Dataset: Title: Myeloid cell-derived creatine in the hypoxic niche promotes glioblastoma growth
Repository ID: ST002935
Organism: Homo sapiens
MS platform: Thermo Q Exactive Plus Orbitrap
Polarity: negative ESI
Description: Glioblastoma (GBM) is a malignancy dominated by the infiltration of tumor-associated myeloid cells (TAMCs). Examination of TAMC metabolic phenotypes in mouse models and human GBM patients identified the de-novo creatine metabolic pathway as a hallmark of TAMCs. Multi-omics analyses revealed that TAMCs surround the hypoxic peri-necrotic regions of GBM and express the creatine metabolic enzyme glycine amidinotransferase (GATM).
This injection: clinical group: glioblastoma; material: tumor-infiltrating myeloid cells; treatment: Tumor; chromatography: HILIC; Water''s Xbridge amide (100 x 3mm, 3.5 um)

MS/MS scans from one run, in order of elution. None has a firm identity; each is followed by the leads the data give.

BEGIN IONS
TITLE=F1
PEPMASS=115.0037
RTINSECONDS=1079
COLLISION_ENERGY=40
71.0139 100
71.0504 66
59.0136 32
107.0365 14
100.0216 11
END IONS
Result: Fragment formulas: 71.0139 C3H3O2-, 59.0136 C2H3O2-. Tentatively Fumaric acid, O=C(O)C=CC(=O)O or a related isomer (C4H4O4, [M-H]-). The spectrum may be mixed.
Ranked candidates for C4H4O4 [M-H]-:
  44% Fumaric acid, O=C(O)C=CC(=O)O
  56% other

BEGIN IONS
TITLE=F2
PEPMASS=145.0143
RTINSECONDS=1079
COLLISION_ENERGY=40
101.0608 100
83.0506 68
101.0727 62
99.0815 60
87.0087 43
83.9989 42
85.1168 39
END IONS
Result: Tentative composition C5H5O5-. The spectrum may be mixed.

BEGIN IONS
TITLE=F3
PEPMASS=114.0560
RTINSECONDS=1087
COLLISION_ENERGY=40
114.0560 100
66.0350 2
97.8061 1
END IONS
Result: Likely formula C5H9NO2 ([M-H]-, ion C5H8NO2-). This scan alone may not settle the call.

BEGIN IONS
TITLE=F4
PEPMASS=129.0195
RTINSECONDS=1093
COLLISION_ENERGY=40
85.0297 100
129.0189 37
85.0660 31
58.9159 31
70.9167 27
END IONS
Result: Likely formula C5H6O4 ([M-H]-, ion C5H5O4-). The spectrum may be mixed.
Ranked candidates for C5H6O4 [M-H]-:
  27% Itaconic acid, C=C(CC(=O)O)C(=O)O
  5% 3-(oxiran-2-yl)-3-oxopropanoic acid, O=C(O)CC(=O)C1CO1
  68% other

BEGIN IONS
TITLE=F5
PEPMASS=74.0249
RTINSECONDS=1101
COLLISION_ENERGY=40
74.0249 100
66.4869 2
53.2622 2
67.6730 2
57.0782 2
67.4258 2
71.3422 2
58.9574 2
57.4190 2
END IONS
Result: Ion formula C2H4NO2-; adduct and structure open. May be an in-source fragment.

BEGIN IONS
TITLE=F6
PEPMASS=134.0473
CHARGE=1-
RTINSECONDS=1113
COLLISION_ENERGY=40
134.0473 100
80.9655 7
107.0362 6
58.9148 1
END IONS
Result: Ion formula C5H4N5-; adduct and structure open.

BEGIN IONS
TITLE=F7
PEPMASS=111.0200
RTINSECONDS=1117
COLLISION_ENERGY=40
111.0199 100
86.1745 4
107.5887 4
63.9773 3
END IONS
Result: Ion formula C4H3N2O2-; adduct and structure open. This scan alone may not settle the call.

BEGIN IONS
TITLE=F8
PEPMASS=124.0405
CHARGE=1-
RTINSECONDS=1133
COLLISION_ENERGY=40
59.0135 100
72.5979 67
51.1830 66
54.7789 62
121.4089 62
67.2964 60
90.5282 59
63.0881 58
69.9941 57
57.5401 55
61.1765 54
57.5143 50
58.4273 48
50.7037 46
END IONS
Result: Fragment formulas: 69.9941 C2NO2-, 59.0135 C2H3O2-. Ion formula C6H6NO2-; adduct and structure open. Much of the strong signal is not assigned to this ion.

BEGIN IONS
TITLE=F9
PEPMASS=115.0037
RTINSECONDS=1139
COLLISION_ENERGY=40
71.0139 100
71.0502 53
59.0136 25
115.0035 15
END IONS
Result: Peaks explained: 71.0139 C3H3O2-, 59.0136 C2H3O2-. Tentatively Fumaric acid, O=C(O)C=CC(=O)O or a related isomer (C4H4O4, [M-H]-). The spectrum may be mixed.
Ranked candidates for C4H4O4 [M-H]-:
  45% Fumaric acid, O=C(O)C=CC(=O)O
  55% other

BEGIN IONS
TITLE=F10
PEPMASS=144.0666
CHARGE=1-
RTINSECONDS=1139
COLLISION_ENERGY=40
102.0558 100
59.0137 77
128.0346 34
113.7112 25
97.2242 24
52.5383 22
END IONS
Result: Fragment formulas: 102.0558 C4H8NO2-, 59.0137 C2H3O2-. Likely formula C6H11NO3 ([M-H]-, ion C6H10NO3-).
Ranked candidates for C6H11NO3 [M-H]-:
  19% 2-acetamidobutanoic acid, CCC(NC(C)=O)C(=O)O
  8% 4-acetamidobutanoate, CC(=O)NCCCC(=O)O
  73% other
